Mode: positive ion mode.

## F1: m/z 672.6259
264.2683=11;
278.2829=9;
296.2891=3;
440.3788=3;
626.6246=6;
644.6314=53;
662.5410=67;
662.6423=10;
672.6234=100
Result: The ion is C42H83NNaO3+. Another ion of the same compound would help confirm this. It comes off at 8.7 min.

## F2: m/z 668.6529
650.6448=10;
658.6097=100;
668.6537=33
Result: The ion is C42H86NO4+. A better scan would help confirm this. Much of the strong signal is not assigned to this ion. It comes off at 8.8 min.

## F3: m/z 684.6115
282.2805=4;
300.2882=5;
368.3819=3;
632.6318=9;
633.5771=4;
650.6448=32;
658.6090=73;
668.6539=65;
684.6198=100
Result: Likely inorganic or metal-containing ion. Estimated probability 0.80. It comes off at 8.8 min.

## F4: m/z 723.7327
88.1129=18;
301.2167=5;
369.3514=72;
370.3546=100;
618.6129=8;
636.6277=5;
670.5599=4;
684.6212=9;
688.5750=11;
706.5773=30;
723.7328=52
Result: Candidate ion formulas, none certain: C46H95N2O3+ (score 0.65, explains 50%). If right, neutral C46H94N2O3, [M+H]+. Assuming C46H95N2O3+: fragment formulas: 636.6277 C41H82NO3+, 369.3514 C27H45+, 88.1129 C5H14N+. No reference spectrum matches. It comes off at 8.8 min.

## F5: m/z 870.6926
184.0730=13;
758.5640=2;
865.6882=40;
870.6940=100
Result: Tentative composition C50H97NO8P+. It comes off at 8.8 min.

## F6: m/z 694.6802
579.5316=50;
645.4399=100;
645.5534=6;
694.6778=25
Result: Likely inorganic or metal-containing ion. A better scan would help confirm this. Estimated probability 0.78. It comes off at 8.8 min.

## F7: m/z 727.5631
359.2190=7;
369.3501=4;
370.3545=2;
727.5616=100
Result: Tentative composition C47H76NaO4+. Estimated probability 0.64. It comes off at 8.8 min.
Peak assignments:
727.5616: precursor
359.2190: C20H32NaO4+

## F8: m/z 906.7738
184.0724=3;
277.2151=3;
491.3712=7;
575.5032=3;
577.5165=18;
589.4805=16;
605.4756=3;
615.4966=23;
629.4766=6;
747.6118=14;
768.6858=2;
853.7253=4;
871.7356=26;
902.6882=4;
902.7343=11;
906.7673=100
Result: Neutral losses: H2O + NH3 to 871.7356. No formula scored well. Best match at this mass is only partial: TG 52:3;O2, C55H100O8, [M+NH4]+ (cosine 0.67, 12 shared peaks). It comes off at 8.8 min.

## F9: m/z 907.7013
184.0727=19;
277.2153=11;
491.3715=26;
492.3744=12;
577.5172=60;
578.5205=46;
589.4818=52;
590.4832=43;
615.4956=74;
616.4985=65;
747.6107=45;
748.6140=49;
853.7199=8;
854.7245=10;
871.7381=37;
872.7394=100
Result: The ion is C55H96NaO8+. Another ion of the same compound would help confirm this. It comes off at 8.8 min.

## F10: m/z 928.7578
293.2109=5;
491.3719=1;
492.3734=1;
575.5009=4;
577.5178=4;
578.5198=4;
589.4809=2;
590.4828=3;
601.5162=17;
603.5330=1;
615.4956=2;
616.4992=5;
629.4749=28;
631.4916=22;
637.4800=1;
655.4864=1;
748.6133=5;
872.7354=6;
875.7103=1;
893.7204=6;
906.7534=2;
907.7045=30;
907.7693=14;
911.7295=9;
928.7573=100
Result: The ion is C55H103NNaO8+. Another ion of the same compound would help confirm this. Estimated probability 0.97. It comes off at 8.8 min.
Peak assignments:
928.7573: precursor
911.7295: C55H100NaO8+ (NH3 lost)
629.4749: C37H66NaO6+
293.2109: C18H29O3+

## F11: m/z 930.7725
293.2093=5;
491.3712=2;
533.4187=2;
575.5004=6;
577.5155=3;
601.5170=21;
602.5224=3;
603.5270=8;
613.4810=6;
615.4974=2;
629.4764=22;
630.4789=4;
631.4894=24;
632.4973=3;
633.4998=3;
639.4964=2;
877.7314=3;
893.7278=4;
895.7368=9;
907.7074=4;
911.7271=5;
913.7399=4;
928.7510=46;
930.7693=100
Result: The ion is C57H104NO8+. Likely class: Glycerolipids. Estimated probability 0.95. It comes off at 8.8 min.
Peak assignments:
930.7693: precursor
895.7368: C57H99O7+ (H2O + NH3 lost)
877.7314: C57H97O6+ (2 H2O + NH3 lost)
631.4894: C39H67O6+
629.4764: C39H65O6+
615.4974: C39H67O5+
613.4810: C39H65O5+
601.5170: C39H69O4+
577.5155: C37H69O4+
575.5004: C37H67O4+
533.4187: C33H57O5+
491.3712: C30H51O5+
293.2093: C18H29O3+

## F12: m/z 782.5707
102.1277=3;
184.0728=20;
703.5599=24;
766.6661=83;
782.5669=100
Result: Tentative composition C44H81NO8P+. It comes off at 8.9 min.

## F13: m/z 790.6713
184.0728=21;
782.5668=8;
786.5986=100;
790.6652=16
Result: Tentative composition C45H93NO7P+. A better scan would help confirm this. Much of the strong signal is not assigned to this ion. It comes off at 8.9 min.

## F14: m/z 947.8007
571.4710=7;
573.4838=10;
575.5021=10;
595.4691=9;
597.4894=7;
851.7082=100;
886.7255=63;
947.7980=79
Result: Tentative composition C60H108NaO6+. It comes off at 8.9 min.
Peak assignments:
947.7980: precursor
597.4894: C39H65O4+
573.4838: C35H66NaO4+

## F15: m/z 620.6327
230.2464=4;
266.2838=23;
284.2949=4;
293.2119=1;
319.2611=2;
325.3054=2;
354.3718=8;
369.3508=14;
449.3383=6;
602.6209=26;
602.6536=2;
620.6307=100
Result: Likely formula C41H83NO3 ([M+H-H2O]+, ion C41H82NO2+). Estimated probability 0.81. It comes off at 8.9 min.
Peak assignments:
620.6307: precursor
602.6209: C41H80NO+ (H2O lost)
354.3718: C23H48NO+
284.2949: C18H38NO+
266.2838: C18H36N+

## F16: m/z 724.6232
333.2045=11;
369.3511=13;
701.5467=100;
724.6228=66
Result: Likely formula C47H78O4 ([M+NH4]+, ion C47H82NO4+). Much of the strong signal is not assigned to this ion. It comes off at 8.9 min.

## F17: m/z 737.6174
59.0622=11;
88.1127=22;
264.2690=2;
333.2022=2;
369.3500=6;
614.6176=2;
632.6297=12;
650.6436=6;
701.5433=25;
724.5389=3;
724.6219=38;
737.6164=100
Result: The ion is C47H81N2O4+. Another ion of the same compound would help confirm this. It comes off at 8.9 min.

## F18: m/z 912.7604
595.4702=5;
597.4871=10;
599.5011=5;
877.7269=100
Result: Tentative composition C57H102NO7+. It comes off at 8.9 min.
Peak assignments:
877.7269: C57H97O6+ (H2O + NH3 lost)
599.5011: C39H67O4+
597.4871: C39H65O4+
595.4702: C39H63O4+

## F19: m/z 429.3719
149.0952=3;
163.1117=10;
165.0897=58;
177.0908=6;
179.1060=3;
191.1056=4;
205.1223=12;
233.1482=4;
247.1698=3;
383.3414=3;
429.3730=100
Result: The ion is C29H49O2+. Possibly formed in the source. It comes off at 8.9 min.

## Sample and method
Run details: run type: pooled QC
Project: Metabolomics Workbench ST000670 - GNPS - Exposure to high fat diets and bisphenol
